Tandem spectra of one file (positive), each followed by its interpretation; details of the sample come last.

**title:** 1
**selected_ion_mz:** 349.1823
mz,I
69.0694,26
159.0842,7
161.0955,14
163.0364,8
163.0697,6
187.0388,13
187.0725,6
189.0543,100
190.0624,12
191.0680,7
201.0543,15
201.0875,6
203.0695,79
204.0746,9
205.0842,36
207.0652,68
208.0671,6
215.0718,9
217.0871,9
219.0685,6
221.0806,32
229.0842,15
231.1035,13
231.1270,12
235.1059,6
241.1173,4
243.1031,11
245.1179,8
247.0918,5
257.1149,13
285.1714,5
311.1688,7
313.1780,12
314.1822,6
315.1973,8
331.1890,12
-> Ion formula probably C12H25N6O6+. The call may need more than this one scan. It comes off at 594 s.
Ranked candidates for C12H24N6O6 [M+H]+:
18% COCN(CO)c1nc(N(CO)COC)nc(N(CO)COC)n1
14% COCN(CO)c1nc(N(CO)CO)nc(N(COC)COC)n1
68% other
Peak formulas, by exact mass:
311.1688: C9H23N6O6+ (loss of C3H2)
229.0842: C9H13N2O5+
69.0694: C5H9+

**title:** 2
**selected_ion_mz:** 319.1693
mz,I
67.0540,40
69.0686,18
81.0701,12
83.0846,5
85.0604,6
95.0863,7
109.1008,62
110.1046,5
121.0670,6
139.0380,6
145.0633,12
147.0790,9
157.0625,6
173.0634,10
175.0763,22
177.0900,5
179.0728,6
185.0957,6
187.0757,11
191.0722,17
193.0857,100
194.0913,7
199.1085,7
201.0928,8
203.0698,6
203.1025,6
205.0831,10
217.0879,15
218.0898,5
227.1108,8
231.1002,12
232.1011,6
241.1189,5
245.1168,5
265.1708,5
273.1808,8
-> Probably not a sample metabolite as such: calcium adduct ion, CaC15H32O2Cl+. It comes off at 676 s.

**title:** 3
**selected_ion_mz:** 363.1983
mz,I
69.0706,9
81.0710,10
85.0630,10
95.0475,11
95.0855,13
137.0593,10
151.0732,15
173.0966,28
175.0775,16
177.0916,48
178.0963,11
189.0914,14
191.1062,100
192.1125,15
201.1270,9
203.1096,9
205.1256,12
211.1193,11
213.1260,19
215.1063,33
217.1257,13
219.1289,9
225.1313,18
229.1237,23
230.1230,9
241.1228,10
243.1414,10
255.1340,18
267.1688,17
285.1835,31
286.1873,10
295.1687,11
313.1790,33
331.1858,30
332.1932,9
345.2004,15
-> Ion formula probably C13H27N6O6+. The call may need more than this one scan. It comes off at 707 s.
Ranked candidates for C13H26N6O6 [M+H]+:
30% COCN(CO)c1nc(N(CO)COC)nc(N(COC)COC)n1
13% COCN(COC)c1nc(N(CO)CO)nc(N(COC)COC)n1
57% other
Peak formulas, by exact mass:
313.1790: C9H25N6O6+ (loss of C4H2)
295.1687: C9H23N6O5+ (loss of C4H4O)
230.1230: C8H16N5O3+
137.0593: C8H9O2+
95.0855: C7H11+
81.0710: C6H9+
69.0706: C5H9+

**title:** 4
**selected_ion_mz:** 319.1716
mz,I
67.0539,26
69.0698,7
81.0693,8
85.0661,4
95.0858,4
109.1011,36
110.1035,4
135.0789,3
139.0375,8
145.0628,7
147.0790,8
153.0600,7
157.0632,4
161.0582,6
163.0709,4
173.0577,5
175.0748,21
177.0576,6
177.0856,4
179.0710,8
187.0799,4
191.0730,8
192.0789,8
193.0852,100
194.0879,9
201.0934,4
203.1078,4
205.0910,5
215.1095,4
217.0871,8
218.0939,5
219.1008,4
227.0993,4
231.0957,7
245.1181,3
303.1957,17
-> Probably not a sample metabolite as such: calcium adduct ion, CaC15H32O2Cl+. It comes off at 730 s.

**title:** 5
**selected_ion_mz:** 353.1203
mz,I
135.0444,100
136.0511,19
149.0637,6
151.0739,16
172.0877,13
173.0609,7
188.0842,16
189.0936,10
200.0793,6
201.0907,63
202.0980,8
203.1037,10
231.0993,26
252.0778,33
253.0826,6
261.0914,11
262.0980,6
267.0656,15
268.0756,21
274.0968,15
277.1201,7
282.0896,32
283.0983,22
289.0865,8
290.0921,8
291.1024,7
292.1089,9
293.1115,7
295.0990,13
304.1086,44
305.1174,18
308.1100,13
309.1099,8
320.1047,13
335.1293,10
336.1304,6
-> Probably not a sample metabolite as such: calcium adduct ion, CaC18H21N2O3+. It comes off at 746 s.

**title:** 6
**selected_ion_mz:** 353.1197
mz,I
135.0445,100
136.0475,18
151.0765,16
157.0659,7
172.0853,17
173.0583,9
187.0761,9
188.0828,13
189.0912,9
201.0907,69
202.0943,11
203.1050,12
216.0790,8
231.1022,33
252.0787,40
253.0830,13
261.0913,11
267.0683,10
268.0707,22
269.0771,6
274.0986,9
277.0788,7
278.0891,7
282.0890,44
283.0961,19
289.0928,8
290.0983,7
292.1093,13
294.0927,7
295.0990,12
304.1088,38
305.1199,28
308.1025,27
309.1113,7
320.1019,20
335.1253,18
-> Probably not a sample metabolite as such: calcium adduct ion, CaC18H21N2O3+. It comes off at 779 s.

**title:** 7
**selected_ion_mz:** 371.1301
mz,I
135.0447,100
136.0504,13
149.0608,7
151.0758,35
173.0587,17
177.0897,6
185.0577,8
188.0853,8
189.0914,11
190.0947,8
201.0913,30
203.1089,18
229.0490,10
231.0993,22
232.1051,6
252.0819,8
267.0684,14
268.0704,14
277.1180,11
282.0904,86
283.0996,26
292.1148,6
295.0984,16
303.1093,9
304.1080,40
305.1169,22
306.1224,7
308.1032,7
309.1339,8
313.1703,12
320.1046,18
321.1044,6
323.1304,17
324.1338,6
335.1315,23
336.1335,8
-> Probably not a sample metabolite as such: calcium adduct ion, CaC18H23N2O4+. It comes off at 780 s.

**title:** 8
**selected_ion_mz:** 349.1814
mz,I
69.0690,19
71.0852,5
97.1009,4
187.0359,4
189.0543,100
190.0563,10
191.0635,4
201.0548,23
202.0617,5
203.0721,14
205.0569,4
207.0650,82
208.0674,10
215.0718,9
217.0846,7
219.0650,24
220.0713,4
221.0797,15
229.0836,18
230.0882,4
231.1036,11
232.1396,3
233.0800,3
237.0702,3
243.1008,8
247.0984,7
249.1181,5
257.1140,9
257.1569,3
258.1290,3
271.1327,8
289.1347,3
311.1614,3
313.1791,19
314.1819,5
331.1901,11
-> Ion formula probably C12H25N6O6+. The call may need more than this one scan. It comes off at 787 s.
Ranked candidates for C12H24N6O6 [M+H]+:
21% COCN(CO)c1nc(N(CO)COC)nc(N(CO)COC)n1
16% COCN(CO)c1nc(N(CO)CO)nc(N(COC)COC)n1
63% other
Peak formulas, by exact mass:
271.1327: C6H19N6O6+ (loss of C6H6)
249.1181: C8H17N4O5+
229.0836: C9H13N2O5+
202.0617: C10H8N3O2+
97.1009: C7H13+
71.0852: C5H11+
69.0690: C5H9+

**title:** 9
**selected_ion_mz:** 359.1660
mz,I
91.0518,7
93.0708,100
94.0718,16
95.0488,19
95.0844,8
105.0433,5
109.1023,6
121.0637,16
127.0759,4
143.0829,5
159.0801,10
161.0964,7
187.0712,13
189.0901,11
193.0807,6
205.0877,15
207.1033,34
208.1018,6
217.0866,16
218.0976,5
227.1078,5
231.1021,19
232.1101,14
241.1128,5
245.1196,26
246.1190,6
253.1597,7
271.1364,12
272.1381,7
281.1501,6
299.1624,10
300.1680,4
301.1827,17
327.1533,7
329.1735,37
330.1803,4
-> Probably not a sample metabolite as such: calcium adduct ion, CaC17H32O3Cl+. It comes off at 872 s.

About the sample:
Species: Eremophila papillata
MS platform: micrOTOF-Q II
Sample metadata: phylogenetic clade: h14; material: leaf extract; setting: eremean
Project: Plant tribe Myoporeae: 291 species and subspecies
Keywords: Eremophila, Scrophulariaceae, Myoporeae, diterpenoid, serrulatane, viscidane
